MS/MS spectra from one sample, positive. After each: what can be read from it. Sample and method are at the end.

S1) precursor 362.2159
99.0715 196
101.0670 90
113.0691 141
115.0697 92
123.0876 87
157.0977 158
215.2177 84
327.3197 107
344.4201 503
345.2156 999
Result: Ion formula C17H32NO7+; adduct and structure open. This scan alone may not settle the call. RT = 949 s

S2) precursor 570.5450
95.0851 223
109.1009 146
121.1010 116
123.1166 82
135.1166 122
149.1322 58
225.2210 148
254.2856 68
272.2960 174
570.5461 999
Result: By mass alone: 149.1322 C11H17+, 135.1166 C10H15+, 123.1166 C9H15+, 121.1010 C9H13+, 109.1009 C8H13+, 95.0851 C7H11+. RT = 952 s

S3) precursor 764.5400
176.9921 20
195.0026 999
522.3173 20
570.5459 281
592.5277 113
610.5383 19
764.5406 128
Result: Ion formula probably C40H79NO10P+. This scan alone may not settle the call. RT = 955 s

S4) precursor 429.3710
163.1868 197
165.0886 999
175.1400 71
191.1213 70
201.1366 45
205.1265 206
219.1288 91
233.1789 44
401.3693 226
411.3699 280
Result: Ion formula C29H49O2+; adduct and structure open. This scan alone may not settle the call. Some main peaks are unassigned, so the spectrum may be mixed. RT = 958 s

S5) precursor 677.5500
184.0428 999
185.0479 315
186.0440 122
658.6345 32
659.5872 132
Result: Likely inorganic or metal-containing ion. This scan alone may not settle the call. (p = 0.76). RT = 960 s

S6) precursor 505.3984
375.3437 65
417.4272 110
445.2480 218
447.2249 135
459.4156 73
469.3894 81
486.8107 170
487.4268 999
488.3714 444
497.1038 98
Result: Ion formula probably C30H53N2O4+. RT = 977 s

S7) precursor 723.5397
146.9818 144 C2H5NaO4P+
500.4821 32
518.4932 27
540.4749 999
541.4774 99
664.4674 312 C36H68NNaO6P+ (C3H9N lost)
665.4706 36
723.5420 24 C39H77N2NaO6P+ (precursor)
Result: Tentatively the lipid SM 34:2;O2 (C39H77N2O6P, [M+Na]+). (p = 0.54). RT = 983 s

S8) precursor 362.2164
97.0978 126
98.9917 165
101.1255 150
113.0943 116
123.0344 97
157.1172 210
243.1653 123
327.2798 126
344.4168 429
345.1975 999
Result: Ion formula C17H32NO7+; adduct and structure open. This scan alone may not settle the call. RT = 987 s

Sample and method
Organism: Homo sapiens
Instrument: LTQ Velos ETD
Preparation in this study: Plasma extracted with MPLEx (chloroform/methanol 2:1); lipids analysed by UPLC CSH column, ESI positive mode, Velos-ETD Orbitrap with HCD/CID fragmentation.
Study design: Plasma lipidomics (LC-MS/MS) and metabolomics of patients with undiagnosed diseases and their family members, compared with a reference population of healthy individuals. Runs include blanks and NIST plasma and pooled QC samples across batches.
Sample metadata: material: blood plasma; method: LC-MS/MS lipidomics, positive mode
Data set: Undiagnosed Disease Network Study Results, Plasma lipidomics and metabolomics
